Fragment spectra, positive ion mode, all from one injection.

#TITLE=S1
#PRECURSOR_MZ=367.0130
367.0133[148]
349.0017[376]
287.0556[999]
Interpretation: Ion formula probably C15H11O9S+. Confidence 0.83. Observed at 19.8 min.
Assigned peaks: 287.0556 C15H11O6+ (SO3 lost) | 349.0017 C15H9O8S+ (H2O lost) | 367.0133 C15H11O9S+ precursor
Structure candidates for C15H10O9S [M+H]+, most likely first: 0.12 Luteolin 7-sulfate, O=c1cc(-c2ccc(O)c(O)c2)oc2cc(OS(=O)(=O)O)cc(O)c12 | 0.05 O=c1c(O)c(-c2ccc(OS(=O)(=O)O)cc2)oc2cc(O)cc(O)c12 | 0.04 Luteolin 4'-sulfate, O=c1cc(-c2ccc(OS(=O)(=O)O)c(O)c2)oc2cc(O)cc(O)c12 | 0.79 not listed

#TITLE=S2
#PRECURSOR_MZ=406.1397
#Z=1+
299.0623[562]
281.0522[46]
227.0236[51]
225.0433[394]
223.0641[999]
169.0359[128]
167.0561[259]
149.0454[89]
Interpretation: Likely siloxane background ion. Confidence 0.95. Observed at 18.0 min.

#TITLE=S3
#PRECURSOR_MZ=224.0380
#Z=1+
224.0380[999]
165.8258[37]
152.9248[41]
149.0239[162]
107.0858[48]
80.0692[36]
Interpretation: Ion formula probably C10H10NO3S+. Confidence 0.54. Observed at 18.2 min.
Assigned peaks: 149.0239 C8H5O3+ (C2H5NS lost) | 224.0380 C10H10NO3S+ precursor

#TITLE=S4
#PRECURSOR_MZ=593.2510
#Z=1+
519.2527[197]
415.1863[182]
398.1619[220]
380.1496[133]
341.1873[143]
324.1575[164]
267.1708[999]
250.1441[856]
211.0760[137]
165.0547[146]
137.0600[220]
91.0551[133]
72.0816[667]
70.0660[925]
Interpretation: Mass differences fit C2H2O3 to 519.2527. Low-mass fragments fit 91.0551 C7H7+, 72.0816 C4H10N+, 70.0660 C4H8N+. Observed at 16.1 min.

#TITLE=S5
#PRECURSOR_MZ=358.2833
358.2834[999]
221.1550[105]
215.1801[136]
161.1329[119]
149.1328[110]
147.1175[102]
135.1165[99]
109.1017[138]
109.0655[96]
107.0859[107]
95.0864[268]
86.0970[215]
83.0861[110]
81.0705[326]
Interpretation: Low-mass fragments fit 161.1329 C12H17+, 149.1328 C11H17+, 147.1175 C11H15+, 109.1017 C8H13+, 109.0655 C7H9O+, 107.0859 C8H11+, 95.0864 C7H11+, 86.0970 C5H12N+, 83.0861 C6H11+, 81.0705 C6H9+. Observed at 17.4 min.

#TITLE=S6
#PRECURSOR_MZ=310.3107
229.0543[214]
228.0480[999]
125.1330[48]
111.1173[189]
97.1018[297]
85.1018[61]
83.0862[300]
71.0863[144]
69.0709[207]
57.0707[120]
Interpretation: Composition C20H40NO+; not identified further. Confidence 1.00. Observed at 19.3 min.
Assigned peaks: 57.0707 C4H9+ | 69.0709 C5H9+ | 71.0863 C5H11+ | 83.0862 C6H11+ | 85.1018 C6H13+ | 97.1018 C7H13+ | 111.1173 C8H15+ (C12H25NO lost) | 125.1330 C9H17+ (C11H23NO lost)

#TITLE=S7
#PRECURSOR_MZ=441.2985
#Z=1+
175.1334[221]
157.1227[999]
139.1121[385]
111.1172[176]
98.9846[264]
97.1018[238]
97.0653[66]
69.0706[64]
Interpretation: Ion formula probably C26H42NaO4+. The call may need more than this one scan. Confidence 0.57. Observed at 16.9 min.
Assigned peaks: 69.0706 C5H9+ | 97.0653 C6H9O+ | 97.1018 C7H13+ | 111.1172 C8H15+ | 139.1121 C9H15O+ | 157.1227 C9H17O2+ | 175.1334 C9H19O3+
Structure candidates for C26H42O4 [M+Na]+, most likely first: 0.37 Diisononyl phthalate, CC(C)CCCCCCOC(=O)c1ccccc1C(=O)OCCCCCCC(C)C | 0.06 Dinonyl phthalate, CCCCCCCCCOC(=O)c1ccccc1C(=O)OCCCCCCCCC | 0.04 dinonyl benzene-1,4-dicarboxylate, CCCCCCCCCOC(=O)c1ccc(C(=O)OCCCCCCCCC)cc1 | 0.53 not listed

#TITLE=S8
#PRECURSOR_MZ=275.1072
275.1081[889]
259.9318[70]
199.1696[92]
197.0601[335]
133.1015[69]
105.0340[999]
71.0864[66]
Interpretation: C19H15O2+; most likely C19H14O2 as [M+H]+. No structure assigned. Likely class: Benzene and substituted derivatives. Confidence 0.89. Observed at 18.4 min.
Assigned peaks: 105.0340 C7H5O+ (C12H10O lost) | 197.0601 C13H9O2+ (C6H6 lost) | 275.1081 C19H15O2+ precursor
Structure candidates for C19H14O2 [M+H]+, most likely first: 0.16 [4-(4-hydroxyphenyl)phenyl]-phenylmethanone, O=C(c1ccccc1)c1ccc(-c2ccc(O)cc2)cc1 | 0.84 not listed

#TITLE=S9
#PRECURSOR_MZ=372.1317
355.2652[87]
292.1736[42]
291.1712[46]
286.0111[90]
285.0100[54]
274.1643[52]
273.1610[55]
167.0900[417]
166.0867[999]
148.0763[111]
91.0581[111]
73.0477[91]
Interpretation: Ranked ion formulas (unconfirmed): C17H26NO4S2+ 0.08. Observed at 16.8 min.

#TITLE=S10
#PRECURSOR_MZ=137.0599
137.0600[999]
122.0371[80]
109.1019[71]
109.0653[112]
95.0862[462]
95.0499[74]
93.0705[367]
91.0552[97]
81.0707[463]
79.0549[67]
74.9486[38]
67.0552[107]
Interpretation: C8H9O2+; most likely C8H8O2 as [M+H]+. No structure assigned. Confidence 0.79. Observed at 17.8 min.
Assigned peaks: 67.0552 C5H7+ (C3H2O2 lost) | 79.0549 C6H7+ (C2H2O2 lost) | 81.0707 C6H9+ (C2O2 lost) | 91.0552 C7H7+ (CH2O2 lost) | 93.0705 C7H9+ (CO2 lost) | 95.0499 C6H7O+ (C2H2O lost) | 109.0653 C7H9O+ (CO lost) | 122.0371 C7H6O2+• | 137.0600 C8H9O2+ precursor

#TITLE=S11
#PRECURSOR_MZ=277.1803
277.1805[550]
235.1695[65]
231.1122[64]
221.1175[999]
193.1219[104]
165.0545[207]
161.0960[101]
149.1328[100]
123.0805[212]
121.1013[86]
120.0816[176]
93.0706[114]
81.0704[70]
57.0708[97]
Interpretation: Mass differences fit C4H8 to 221.1175. Ranked ion formulas (unconfirmed): C17H25O3+ 0.76. Assuming C17H25O3+: fragment formulas: 235.1695 C15H23O2+, 221.1175 C13H17O3+, 165.0545 C9H9O3+, 161.0960 C11H13O+, 149.1328 C11H17+, 123.0805 C8H11O+, 121.1013 C9H13+, 93.0706 C7H9+, 81.0704 C6H9+, 57.0708 C4H9+. Observed at 17.2 min.

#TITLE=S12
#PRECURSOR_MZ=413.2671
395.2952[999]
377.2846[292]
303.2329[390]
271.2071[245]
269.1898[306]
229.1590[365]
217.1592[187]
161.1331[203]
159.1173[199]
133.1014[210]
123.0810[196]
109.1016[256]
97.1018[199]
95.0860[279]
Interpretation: Ion formula probably C24H38NaO4+. Confidence 0.89. Observed at 17.3 min.
Assigned peaks: 95.0860 C7H11+ | 97.1018 C7H13+ | 109.1016 C8H13+ | 123.0810 C8H11O+ | 133.1014 C10H13+ | 159.1173 C12H15+ | 161.1331 C12H17+ | 217.1592 C15H21O+ (C9H17NaO3 lost) | 229.1590 C16H21O+ (C8H17NaO3 lost) | 269.1898 C17H26NaO+ (C7H12O3 lost) | 271.2071 C19H27O+ (C5H11NaO3 lost) | 303.2329 C20H31O2+ (C4H7NaO2 lost)

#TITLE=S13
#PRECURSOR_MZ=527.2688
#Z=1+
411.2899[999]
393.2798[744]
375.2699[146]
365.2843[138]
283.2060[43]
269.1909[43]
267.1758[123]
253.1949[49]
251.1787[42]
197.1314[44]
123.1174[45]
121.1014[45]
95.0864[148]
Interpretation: Ion formula probably C27H43O8S+. Observed at 16.8 min.

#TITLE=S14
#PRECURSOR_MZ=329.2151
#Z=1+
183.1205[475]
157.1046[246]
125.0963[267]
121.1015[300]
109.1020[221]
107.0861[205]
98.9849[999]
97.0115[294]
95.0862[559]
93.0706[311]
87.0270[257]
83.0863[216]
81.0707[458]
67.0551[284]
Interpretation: Low-mass fragments fit 121.1015 C9H13+, 109.1020 C8H13+, 107.0861 C8H11+, 95.0862 C7H11+, 93.0706 C7H9+, 83.0863 C6H11+, 81.0707 C6H9+, 67.0551 C5H7+. Observed at 16.3 min.

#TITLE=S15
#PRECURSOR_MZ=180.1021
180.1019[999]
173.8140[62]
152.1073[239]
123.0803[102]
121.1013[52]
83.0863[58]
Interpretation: [M+H]+ of C10H13NO2, probably fusaric acid, CCCCc1ccc(C(=O)O)nc1. Confidence 0.72. Observed at 17.1 min.
Assigned peaks: 83.0863 C6H11+ (C4H3NO2 lost) | 121.1013 C9H13+ (CHNO2 lost) | 123.0803 C8H11O+ (C2H3NO lost) | 152.1073 C9H14NO+ (CO lost) | 180.1019 C10H14NO2+ precursor
Structure candidates for C10H13NO2 [M+H]+, most likely first: 0.72 fusaric acid, CCCCc1ccc(C(=O)O)nc1 | 0.05 [3-(dimethylamino)-2-methylphenyl] formate, Cc1c(OC=O)cccc1N(C)C | 0.23 not listed

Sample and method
Organism: Mus musculus
Instrument: Q-Exactive
Study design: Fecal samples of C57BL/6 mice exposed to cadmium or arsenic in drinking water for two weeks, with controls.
Sample metadata: time: 2 weeks exposure; material: feces; medium: drinking water; method: nanoLC Q-Exactive positive DDA; strain: C57BL/6
Data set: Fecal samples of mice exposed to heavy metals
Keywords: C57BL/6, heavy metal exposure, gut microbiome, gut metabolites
